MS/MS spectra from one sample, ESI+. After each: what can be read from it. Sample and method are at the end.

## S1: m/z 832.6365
133.086 100 C6H13O3+
177.112 36 C8H17O4+
184.074 24
117.091 20 C6H13O2+
745.480 9
355.069 7
227.200 6 C14H27O2+
131.070 6 C6H11O3+
313.310 5 C20H41O2+
97.101 5 C7H13+
175.097 5 C8H15O4+
221.136 4
674.103 4
238.113 4
Interpretation: [M+NH4]+ of C42H86O14; a weak lead is CCCCCCCCCCCCCCCCOCCOCCOCCOCCOCCOCCOCCOCCOCCOCCOCCOCCOCCO or something close to it. Likely class: Organooxygen compounds. Confidence 0.52. Observed at 1508 s.
Candidates for C42H86O14 [M+NH4]+, with the chance of each: CCCCCCCCCCCCCCCCOCCOCCOCCOCCOCCOCCOCCOCCOCCOCCOCCOCCOCCO, p=0.46 | something else, p=0.54

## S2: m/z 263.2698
132.138 100 C7H18NO+
245.227 4
263.267 4 C14H35N2O2+ precursor
Interpretation: Ion formula probably C14H35N2O2+. Confidence 0.74. Observed at 1511 s.

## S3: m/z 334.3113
316.276 100 C22H36O+•
208.104 33
194.028 11
141.011 9
180.131 8
218.192 6
236.108 5
166.147 5
232.277 5
109.068 4
192.177 4
81.006 4
274.182 4
95.040 4
Interpretation: The ion is C22H40NO+. This scan alone may not settle the call. Confidence 0.94. Observed at 1516 s.

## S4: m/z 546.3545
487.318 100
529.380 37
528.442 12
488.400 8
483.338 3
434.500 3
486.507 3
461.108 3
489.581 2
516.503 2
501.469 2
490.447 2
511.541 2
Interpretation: A weak lead: LPC 18:0, C26H54NO7P, [M+Na]+. This scan alone may not settle the call. Confidence 0.58. Observed at 1519 s.

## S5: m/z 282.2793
282.279 100 C18H36NO+ precursor
247.242 28 C18H31+
265.253 21 C18H33O+
97.101 16 C7H13+
135.117 11 C10H15+
111.117 10 C8H15+
114.091 10 C6H12NO+
149.133 9 C11H17+
128.107 9 C7H14NO+
109.101 8 C8H13+
95.085 8 C7H11+
121.101 7 C9H13+
163.148 7
125.096 6 C8H13O+
Interpretation: A weak lead: FA 18:1 amide, C18H35NO, [M+H]+. Confidence 0.53. Observed at 1525 s.

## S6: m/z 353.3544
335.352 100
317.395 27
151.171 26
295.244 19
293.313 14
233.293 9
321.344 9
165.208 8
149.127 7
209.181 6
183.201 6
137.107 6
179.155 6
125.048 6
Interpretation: Small ions: 137.107 C8H13N2+. Observed at 1533 s.

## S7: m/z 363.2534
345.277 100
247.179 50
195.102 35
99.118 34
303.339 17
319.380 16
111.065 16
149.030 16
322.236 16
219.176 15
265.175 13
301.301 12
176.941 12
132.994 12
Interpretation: Ion formula probably C22H35O4+. Some main peaks are unassigned, so the spectrum may be mixed. Observed at 1537 s.

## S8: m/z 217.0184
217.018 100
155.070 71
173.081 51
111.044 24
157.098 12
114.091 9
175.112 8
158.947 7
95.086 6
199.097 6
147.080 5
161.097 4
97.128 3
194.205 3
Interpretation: No annotation. Observed at 1538 s.

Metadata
Source: Homo sapiens
Mass spectrometer: LTQ Orbitrap Velos
Treatment: icMERS-CoV infection
Material: primary lung fibroblasts
Method: lipidomics LC-MS/MS, positive mode, HSS T3, LTQ Orbitrap Velos
Time: 36 h
Project: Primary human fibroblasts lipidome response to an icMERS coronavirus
